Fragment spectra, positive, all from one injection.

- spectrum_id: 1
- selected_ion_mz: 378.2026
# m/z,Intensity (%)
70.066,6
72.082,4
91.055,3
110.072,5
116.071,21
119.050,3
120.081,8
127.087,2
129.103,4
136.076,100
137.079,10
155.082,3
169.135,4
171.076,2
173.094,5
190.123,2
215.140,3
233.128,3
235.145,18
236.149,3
Likely Tyr-Val-Pro, CC(C)C(NC(=O)C(N)Cc1ccc(O)cc1)C(=O)N1CCCC1C(=O)O or a close isomer (C19H27N3O5, [M+H]+). Likely class: Carboxylic acids and derivatives. Confidence 0.77. RT 1.5 min.
Ranked candidates for C19H27N3O5 [M+H]+: 0.77 Tyr-Val-Pro, CC(C)C(NC(=O)C(N)Cc1ccc(O)cc1)C(=O)N1CCCC1C(=O)O; 0.23 not listed
Fragment ions: 70.066 C4H8N+; 110.072 C5H8N3+; 116.071 C5H10NO2+; 120.081 C8H10N+; 136.076 C8H10NO+; 169.135 C9H17N2O+; 173.094 C7H13N2O3+; 235.145 C13H19N2O2+ (C6H9NO3 lost)

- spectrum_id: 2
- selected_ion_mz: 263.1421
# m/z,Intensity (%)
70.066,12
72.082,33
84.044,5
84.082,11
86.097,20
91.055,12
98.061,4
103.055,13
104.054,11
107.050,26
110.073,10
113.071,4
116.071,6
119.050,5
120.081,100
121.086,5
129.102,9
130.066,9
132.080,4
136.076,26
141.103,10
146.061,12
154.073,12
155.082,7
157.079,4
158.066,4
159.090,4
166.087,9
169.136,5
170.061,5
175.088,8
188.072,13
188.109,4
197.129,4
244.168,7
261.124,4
Tentative composition C11H23N2O3S+. May be an in-source fragment. Confidence 0.81. RT 1.7 min.
Fragment ions: 70.066 C4H8N+ (C7H15NO3S lost); 72.082 C4H10N+ (C7H13NO3S lost); 84.044 C4H6NO+ (C7H17NO2S lost); 86.097 C5H12N+ (C6H11NO3S lost); 91.055 C7H7+ (C4H16N2O3S lost); 98.061 C5H8NO+ (C6H15NO2S lost); 103.055 C8H7+ (C3H16N2O3S lost); 107.050 C7H7O+ (C4H16N2O2S lost); 113.071 C5H9N2O+ (C6H14O2S lost); 116.071 C5H10NO2+ (C6H13NOS lost); 119.050 C8H7O+ (C3H16N2O2S lost); 120.081 C8H10N+ (C3H13NO3S lost); 130.066 C9H8N+ (C2H15NO3S lost); 136.076 C8H10NO+ (C3H13NO2S lost); 141.103 C7H13N2O+ (C4H10O2S lost); 155.082 C7H11N2O2+ (C4H12OS lost); 166.087 C9H12NO2+ (C2H11NOS lost)

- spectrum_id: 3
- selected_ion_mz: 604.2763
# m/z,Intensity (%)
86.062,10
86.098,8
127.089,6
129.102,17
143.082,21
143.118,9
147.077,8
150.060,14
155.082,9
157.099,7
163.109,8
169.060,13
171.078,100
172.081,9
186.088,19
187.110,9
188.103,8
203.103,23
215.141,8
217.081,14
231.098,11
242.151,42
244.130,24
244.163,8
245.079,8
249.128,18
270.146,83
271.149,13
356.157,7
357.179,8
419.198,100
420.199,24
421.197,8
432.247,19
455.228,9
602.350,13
C24H42N7O9S+; most likely C24H41N7O9S as [M+H]+. No structure assigned. Likely class: Carboxylic acids and derivatives. This scan alone may not settle the call. Confidence 0.87. RT 1.4 min.
Ranked candidates for C24H41N7O9S [M+H]+: 0.15 CSCCC(NC(=O)C(NC(=O)CNC(=O)C1CC(O)CN1C(=O)C(CCC(N)=O)NC(=O)CN)C(C)C)C(=O)O (in silico); 0.85 not listed
Fragment ions: 129.102 C6H13N2O+; 143.082 C6H11N2O2+; 143.118 C7H15N2O+; 147.077 C5H11N2O3+; 150.060 C5H12NO2S+; 155.082 C7H11N2O2+; 163.109 C6H15N2O3+; 169.060 C5H7N5O2+•; 171.078 C7H11N2O3+; 186.088 C7H12N3O3+; 203.103 C8H15N2O4+; 217.081 C6H11N5O4+•; 231.098 C9H15N2O5+; 242.151 C11H20N3O3+; 244.130 C10H18N3O4+; 245.079 C10H9N6O2+; 270.146 C12H20N3O4+; 356.157 C14H22N5O6+; 357.179 C15H25N4O6+; 419.198 C17H31N4O6S+ (C7H11N3O3 lost); 432.247 C18H34N5O7+ (C6H8N2O2S lost)

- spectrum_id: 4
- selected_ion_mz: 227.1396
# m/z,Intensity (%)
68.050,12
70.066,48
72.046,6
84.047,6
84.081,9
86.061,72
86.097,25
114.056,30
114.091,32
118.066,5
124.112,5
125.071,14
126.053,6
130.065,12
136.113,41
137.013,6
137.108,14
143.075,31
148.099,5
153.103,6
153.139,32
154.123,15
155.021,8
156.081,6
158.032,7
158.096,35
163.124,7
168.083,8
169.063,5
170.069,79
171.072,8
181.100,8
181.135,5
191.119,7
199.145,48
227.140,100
[M+H]+ of C11H18N2O3; a weak lead is cyclo(L-Leu-L-4-Hyp), CC(C)CC1NC(=O)C2CC(O)CN2C1=O or something close to it. Likely class: Carboxylic acids and derivatives. Confidence 0.58. RT 1.8 min.
Ranked candidates for C11H18N2O3 [M+H]+: 0.15 cyclo(L-Leu-L-4-Hyp), CC(C)CC1NC(=O)C2CC(O)CN2C1=O; 0.15 CC(C)CC1NC(=O)C2C(O)CCN2C1=O; 0.05 CCC(C)C1NC(=O)C2CC(O)CN2C1=O; 0.05 CCC(C)C1NC(=O)C2C(O)CCN2C1=O; 0.04 cyclo(2-Hydroxy-Pro-Leu), CC(C)CC1NC(=O)C2(O)CCCN2C1=O; 0.56 not listed
Fragment ions: 68.050 C4H6N+ (C7H13NO3 lost); 70.066 C4H8N+ (C7H11NO3 lost); 72.046 C3H6NO+ (C8H13NO2 lost); 84.081 C5H10N+ (C6H9NO3 lost); 86.061 C4H8NO+ (C7H11NO2 lost); 86.097 C5H12N+ (C6H7NO3 lost); 114.056 C5H8NO2+ (C6H11NO lost); 114.091 C6H12NO+ (C5H7NO2 lost); 118.066 C8H8N+ (C3H11NO3 lost); 124.112 C8H14N+ (C3H5NO3 lost); 125.071 C6H9N2O+ (C5H10O2 lost); 130.065 C9H8N+ (C2H11NO3 lost); 136.113 C9H14N+ (C2H5NO3 lost); 137.108 C8H13N2+ (C3H6O3 lost); 153.103 C8H13N2O+ (C3H6O2 lost); 153.139 C9H17N2+ (C2H2O3 lost); 154.123 C9H16NO+ (C2H3NO2 lost); 156.081 C11H10N+ (H9NO3 lost); 163.124 C10H15N2+ (CH2O2 + H2O lost); 170.069 C7H10N2O3+•; 191.119 C11H15N2O+ (2 H2O lost); 199.145 C10H19N2O2+ (CO lost); 227.140 precursor

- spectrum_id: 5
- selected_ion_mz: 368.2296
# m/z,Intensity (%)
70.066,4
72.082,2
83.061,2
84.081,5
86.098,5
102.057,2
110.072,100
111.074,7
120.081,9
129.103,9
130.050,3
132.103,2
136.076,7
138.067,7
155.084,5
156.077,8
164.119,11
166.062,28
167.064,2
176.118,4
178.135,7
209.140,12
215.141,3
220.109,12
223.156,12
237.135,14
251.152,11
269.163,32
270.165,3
[M+H]+ of C17H29N5O4; a weak lead is CC(C)CC(NC(=O)C(Cc1cnc[nH]1)NC(=O)C(N)C(C)C)C(=O)O or something close to it. Likely class: Polypeptides. Confidence 0.52. RT 1.2 min.
Ranked candidates for C17H29N5O4 [M+H]+: 0.12 CCC(C)C(NC(=O)C(Cc1cnc[nH]1)NC(=O)C(N)C(C)C)C(=O)O; 0.12 CC(C)CC(NC(=O)C(Cc1cnc[nH]1)NC(=O)C(N)C(C)C)C(=O)O; 0.76 not listed
Fragment ions: 84.081 C5H10N+; 110.072 C5H8N3+; 120.081 C8H10N+; 129.103 C6H13N2O+; 136.076 C8H10NO+; 138.067 C6H8N3O+; 156.077 C6H10N3O2+; 164.119 C9H14N3+; 166.062 C7H8N3O2+; 178.135 C10H16N3+ (C7H14N2O4 lost); 209.140 C10H17N4O+ (C7H13NO3 lost); 220.109 C11H14N3O2+ (C6H16N2O2 lost); 223.156 C11H19N4O+ (C6H11NO3 lost); 237.135 C11H17N4O2+ (C6H13NO2 lost); 251.152 C12H19N4O2+ (C5H11NO2 lost); 269.163 C12H21N4O3+ (C5H9NO lost)

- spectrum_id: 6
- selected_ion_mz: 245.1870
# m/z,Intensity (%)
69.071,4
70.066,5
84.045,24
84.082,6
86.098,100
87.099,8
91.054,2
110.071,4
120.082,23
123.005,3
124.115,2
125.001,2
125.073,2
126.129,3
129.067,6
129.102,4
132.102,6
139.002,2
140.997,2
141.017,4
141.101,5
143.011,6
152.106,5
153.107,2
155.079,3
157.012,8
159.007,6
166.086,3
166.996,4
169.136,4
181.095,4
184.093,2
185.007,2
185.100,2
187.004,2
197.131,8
Tentative composition C12H25N2O3+. The call may need more than this one scan. Confidence 0.64. RT 2.0 min.
Fragment ions: 70.066 C4H8N+ (C8H17NO3 lost); 84.045 C4H6NO+ (C8H19NO2 lost); 84.082 C5H10N+ (C7H15NO3 lost); 86.098 C5H12N+ (C7H13NO3 lost); 120.082 C8H10N+ (C4H15NO3 lost); 129.067 C5H9N2O2+ (C7H16O lost); 129.102 C6H13N2O+ (C6H12O2 lost); 132.102 C6H14NO2+ (C6H11NO lost)

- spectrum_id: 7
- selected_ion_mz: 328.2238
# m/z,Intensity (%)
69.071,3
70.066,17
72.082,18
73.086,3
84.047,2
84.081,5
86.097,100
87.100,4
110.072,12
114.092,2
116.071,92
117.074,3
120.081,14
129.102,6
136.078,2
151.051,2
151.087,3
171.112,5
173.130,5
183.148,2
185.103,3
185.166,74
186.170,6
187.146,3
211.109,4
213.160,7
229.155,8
[M+H]+ of C16H29N3O4; a weak lead is Leu-Val-Pro, CC(C)CC(N)C(=O)NC(C(=O)N1CCCC1C(=O)O)C(C)C or something close to it. Likely class: Carboxylic acids and derivatives. Confidence 0.52. RT 2.1 min.
Ranked candidates for C16H29N3O4 [M+H]+: 0.10 Ile-Val-Pro, CCC(C)C(N)C(=O)NC(C(=O)N1CCCC1C(=O)O)C(C)C; 0.08 Val-Ile-Pro, CCC(C)C(NC(=O)C(N)C(C)C)C(=O)N1CCCC1C(=O)O; 0.06 Leu-Val-Pro, CC(C)CC(N)C(=O)NC(C(=O)N1CCCC1C(=O)O)C(C)C; 0.04 Val-Leu-Pro, CC(C)CC(NC(=O)C(N)C(C)C)C(=O)N1CCCC1C(=O)O; 0.72 not listed
Fragment ions: 70.066 C4H8N+; 72.082 C4H10N+; 84.081 C5H10N+; 86.097 C5H12N+; 110.072 C5H8N3+; 116.071 C5H10NO2+; 120.081 C8H10N+; 129.102 C6H13N2O+ (C10H17NO3 lost); 173.130 C8H17N2O2+ (C8H13NO2 lost); 185.166 C10H21N2O+ (C6H9NO3 lost); 211.109 C10H15N2O3+ (C6H15NO lost); 213.160 C11H21N2O2+ (C5H9NO2 lost)

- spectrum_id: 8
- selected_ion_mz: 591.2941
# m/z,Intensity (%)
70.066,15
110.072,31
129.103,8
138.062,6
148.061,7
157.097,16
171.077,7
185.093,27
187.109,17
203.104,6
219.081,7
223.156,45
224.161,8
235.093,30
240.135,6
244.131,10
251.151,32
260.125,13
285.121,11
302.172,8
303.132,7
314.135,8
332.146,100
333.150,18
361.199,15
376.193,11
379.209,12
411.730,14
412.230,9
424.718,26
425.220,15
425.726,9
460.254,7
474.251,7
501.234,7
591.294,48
Fragments with one fitting formula: 171.077 C7H11N2O3+, 157.097 C7H13N2O2+, 148.061 C5H10NO4+, 129.103 C6H13N2O+, 110.072 C5H8N3+. Commonly read as 110.072 (histidine immonium), though other structures fit. RT 1.3 min.

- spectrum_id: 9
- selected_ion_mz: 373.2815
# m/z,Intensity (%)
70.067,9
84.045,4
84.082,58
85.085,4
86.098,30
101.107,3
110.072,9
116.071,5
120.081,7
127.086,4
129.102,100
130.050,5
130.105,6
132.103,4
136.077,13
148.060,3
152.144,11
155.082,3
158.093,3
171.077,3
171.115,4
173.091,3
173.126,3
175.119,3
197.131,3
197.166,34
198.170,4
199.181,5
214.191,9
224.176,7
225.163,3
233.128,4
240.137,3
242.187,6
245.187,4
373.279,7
[M+H]+ of C18H36N4O4; a weak lead is Lys-Ile-Leu, CCC(C)C(NC(=O)C(N)CCCCN)C(=O)NC(CC(C)C)C(=O)O or something close to it. Likely class: Polypeptides. Confidence 0.52. RT 1.4 min.
Fragment ions: 84.082 C5H10N+; 110.072 C5H8N3+; 116.071 C5H10NO2+; 120.081 C8H10N+; 127.086 C6H11N2O+; 129.102 C6H13N2O+; 130.050 C5H8NO3+; 132.103 C6H14NO2+; 136.077 C8H10NO+; 152.144 C10H18N+; 197.166 C11H21N2O+ (C7H16N2O3 lost); 199.181 C11H23N2O+ (C7H14N2O3 lost); 224.176 C12H22N3O+ (C6H15NO3 lost); 242.187 C12H24N3O2+ (C6H13NO2 lost); 373.279 precursor

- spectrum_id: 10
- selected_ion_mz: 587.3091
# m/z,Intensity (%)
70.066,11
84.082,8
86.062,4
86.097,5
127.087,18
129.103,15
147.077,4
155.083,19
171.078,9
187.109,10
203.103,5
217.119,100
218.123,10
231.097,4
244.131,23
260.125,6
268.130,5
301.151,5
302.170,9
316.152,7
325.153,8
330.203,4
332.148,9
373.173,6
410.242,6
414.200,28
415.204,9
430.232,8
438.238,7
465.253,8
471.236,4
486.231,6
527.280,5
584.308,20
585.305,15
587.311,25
Fragments with one fitting formula: 155.083 C7H11N2O2+, 127.087 C6H11N2O+. RT 1.7 min.

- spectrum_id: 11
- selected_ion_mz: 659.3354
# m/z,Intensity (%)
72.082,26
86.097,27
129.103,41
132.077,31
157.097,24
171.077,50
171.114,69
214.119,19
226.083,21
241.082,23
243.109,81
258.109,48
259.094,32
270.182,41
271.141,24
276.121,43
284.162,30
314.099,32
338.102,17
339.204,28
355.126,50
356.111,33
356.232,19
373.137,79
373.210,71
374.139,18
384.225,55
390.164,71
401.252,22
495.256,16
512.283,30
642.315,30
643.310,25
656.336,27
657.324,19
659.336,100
C27H47N8O11+; most likely C27H46N8O11 as [M+H]+. No structure assigned. Confidence 0.86. RT 1.8 min.
Ranked candidates for C27H46N8O11 [M+H]+: 0.16 CCC(C)C(N)C(=O)NCC(=O)NC(C(=O)NC(CC(N)=O)C(=O)NC(CCC(N)=O)C(=O)NC(CCC(=O)O)C(=O)O)C(C)C (in silico); 0.84 not listed
Fragment ions: 72.082 C4H10N+; 86.097 C5H12N+; 129.103 C6H13N2O+; 132.077 C4H10N3O2+; 157.097 C7H13N2O2+; 171.077 C7H11N2O3+; 171.114 C8H15N2O2+; 214.119 C9H16N3O3+; 226.083 C9H12N3O4+; 241.082 C10H13N2O5+; 258.109 C10H16N3O5+; 259.094 C10H15N2O6+; 270.182 C13H24N3O3+; 271.141 C11H19N4O4+; 314.099 C12H16N3O7+; 338.102 C15H12N7O3+; 373.137 C14H21N4O8+; 373.210 C16H29N4O6+; 390.164 C14H24N5O8+; 495.256 C21H39N2O11+ (C6H8N6 lost); 512.283 C21H42N3O11+ (C6H5N5 lost); 659.336 precursor

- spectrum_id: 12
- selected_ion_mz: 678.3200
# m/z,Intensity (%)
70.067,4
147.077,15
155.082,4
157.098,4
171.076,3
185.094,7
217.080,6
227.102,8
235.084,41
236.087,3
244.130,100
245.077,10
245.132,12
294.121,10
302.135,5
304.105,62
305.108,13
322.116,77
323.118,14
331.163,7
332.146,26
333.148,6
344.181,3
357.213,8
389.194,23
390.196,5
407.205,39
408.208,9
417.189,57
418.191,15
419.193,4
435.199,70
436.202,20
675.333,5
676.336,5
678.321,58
Tentative composition C29H44N9O10+. Confidence 0.61. RT 1.4 min.
Fragment ions: 147.077 C5H11N2O3+; 185.094 C8H13N2O3+; 235.084 C10H11N4O3+; 244.130 C10H18N3O4+; 245.077 C9H13N2O6+; 294.121 C12H16N5O4+; 302.135 C12H20N3O6+; 331.163 C13H23N4O6+; 332.146 C13H22N3O7+; 357.213 C15H33O9+; 678.321 precursor

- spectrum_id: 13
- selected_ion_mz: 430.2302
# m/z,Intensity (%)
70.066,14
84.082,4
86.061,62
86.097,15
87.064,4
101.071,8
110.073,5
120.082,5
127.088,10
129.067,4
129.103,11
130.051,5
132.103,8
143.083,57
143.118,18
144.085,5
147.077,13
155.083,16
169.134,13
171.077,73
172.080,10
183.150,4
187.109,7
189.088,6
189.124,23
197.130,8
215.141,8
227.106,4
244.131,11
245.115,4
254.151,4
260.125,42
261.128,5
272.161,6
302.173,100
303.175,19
C18H32N5O7+; most likely C18H31N5O7 as [M+H]+. No structure assigned. Likely class: Carboxylic acids and derivatives. This scan alone may not settle the call. Confidence 0.90. RT 1.4 min.
Ranked candidates for C18H31N5O7 [M+H]+: 0.08 CC(C)CC(NC(=O)CN)C(=O)N1CC(O)CC1C(=O)NCC(=O)NC(C)C(=O)O (in silico); 0.03 CCC(C)C(NC(=O)CN)C(=O)N1CC(O)CC1C(=O)NCC(=O)NC(C)C(=O)O (in silico); 0.89 not listed
Fragment ions: 70.066 C4H8N+; 86.061 C4H8NO+; 86.097 C5H12N+; 101.071 C4H9N2O+; 120.082 C8H10N+; 127.088 C6H11N2O+; 129.103 C6H13N2O+; 130.051 C5H8NO3+; 132.103 C6H14NO2+; 143.083 C6H11N2O2+; 143.118 C7H15N2O+; 147.077 C5H11N2O3+; 155.083 C7H11N2O2+; 169.134 C9H17N2O+; 171.077 C7H11N2O3+; 187.109 C8H15N2O3+; 189.088 C7H13N2O4+; 189.124 C8H17N2O3+; 197.130 C10H17N2O2+; 215.141 C10H19N2O3+; 244.131 C10H18N3O4+ (C8H14N2O3 lost); 254.151 C12H20N3O3+ (C6H12N2O4 lost); 260.125 C10H18N3O5+ (C8H14N2O2 lost); 272.161 C12H22N3O4+ (C6H10N2O3 lost); 302.173 C13H24N3O5+ (C5H8N2O2 lost)

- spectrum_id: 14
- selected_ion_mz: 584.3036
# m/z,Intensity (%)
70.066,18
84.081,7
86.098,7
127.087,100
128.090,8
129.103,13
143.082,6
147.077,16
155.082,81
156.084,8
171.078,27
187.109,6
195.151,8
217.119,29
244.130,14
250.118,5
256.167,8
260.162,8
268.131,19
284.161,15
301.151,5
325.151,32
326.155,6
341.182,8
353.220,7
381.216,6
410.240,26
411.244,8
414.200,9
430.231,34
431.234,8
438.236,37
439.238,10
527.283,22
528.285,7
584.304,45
C25H42N7O9+; most likely C25H41N7O9 as [M+H]+. No structure assigned. Confidence 0.81. RT 1.4 min.
Fragment ions: 70.066 C4H8N+; 84.081 C5H10N+; 86.098 C5H12N+; 127.087 C6H11N2O+; 129.103 C6H13N2O+; 143.082 C6H11N2O2+; 147.077 C5H11N2O3+; 155.082 C7H11N2O2+; 171.078 C7H11N2O3+; 187.109 C8H15N2O3+; 195.151 C11H19N2O+; 217.119 C9H17N2O4+; 244.130 C10H18N3O4+; 256.167 C12H22N3O3+; 260.162 C11H22N3O4+; 268.131 C12H18N3O4+; 284.161 C13H22N3O4+; 301.151 C11H25O9+; 341.182 C14H29O9+; 353.220 C17H29N4O4+; 414.200 C17H28N5O7+ (C8H14N2O2 lost); 430.231 C18H32N5O7+ (C7H10N2O2 lost); 438.236 C20H32N5O6+ (C5H10N2O3 lost); 527.283 C23H39N6O8+ (C2H3NO lost); 584.304 precursor

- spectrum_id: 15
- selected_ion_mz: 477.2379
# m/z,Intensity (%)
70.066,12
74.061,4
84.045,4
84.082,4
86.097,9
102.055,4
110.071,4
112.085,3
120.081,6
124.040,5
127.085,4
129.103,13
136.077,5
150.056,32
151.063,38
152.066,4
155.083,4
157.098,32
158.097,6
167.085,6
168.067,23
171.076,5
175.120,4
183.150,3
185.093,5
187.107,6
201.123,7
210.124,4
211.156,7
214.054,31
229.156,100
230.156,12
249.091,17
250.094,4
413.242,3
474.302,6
C20H37N4O7S+; most likely C20H36N4O7S as [M+H]+. No structure assigned. Confidence 0.85. RT 1.7 min.
Fragment ions: 70.066 C4H8N+; 84.082 C5H10N+; 86.097 C5H12N+; 120.081 C8H10N+; 124.040 C6H6NO2+; 129.103 C6H13N2O+; 136.077 C8H10NO+; 150.056 C8H8NO2+; 151.063 C8H9NO2+•; 155.083 C7H11N2O2+; 157.098 C7H13N2O2+; 158.097 C11H12N+; 167.085 C5H15N2O2S+; 168.067 C8H10NO3+; 185.093 C8H13N2O3+; 201.123 C9H17N2O3+; 211.156 C10H19N4O+; 214.054 C9H12NO3S+; 229.156 C11H21N2O3+; 249.091 C9H17N2O4S+

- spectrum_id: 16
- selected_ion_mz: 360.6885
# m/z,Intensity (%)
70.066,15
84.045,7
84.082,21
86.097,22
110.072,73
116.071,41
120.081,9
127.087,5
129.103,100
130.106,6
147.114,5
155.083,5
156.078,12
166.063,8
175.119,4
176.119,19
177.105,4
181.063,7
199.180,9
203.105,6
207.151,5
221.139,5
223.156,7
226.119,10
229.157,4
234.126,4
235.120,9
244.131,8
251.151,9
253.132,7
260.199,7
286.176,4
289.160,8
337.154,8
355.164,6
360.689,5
Fragments with one fitting formula: 156.078 C6H10N3O2+, 129.103 C6H13N2O+, 127.087 C6H11N2O+, 116.071 C5H10NO2+, 110.072 C5H8N3+, 86.097 C5H12N+, 84.082 C5H10N+, 84.045 C4H6NO+. Commonly read as 110.072 (histidine immonium), 86.097 (leucine or isoleucine immonium), 84.082 (lysine or pipecolate immonium), though other structures fit. RT 1.3 min.

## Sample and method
MS platform: impact HD
Material: culture medium
Run type: medium control
Time: 48 h
Setting: anaerobic
Medium: diluted BHI
Treatment: reference chemical compound mix
Extract: methanol-water (1:1)
Data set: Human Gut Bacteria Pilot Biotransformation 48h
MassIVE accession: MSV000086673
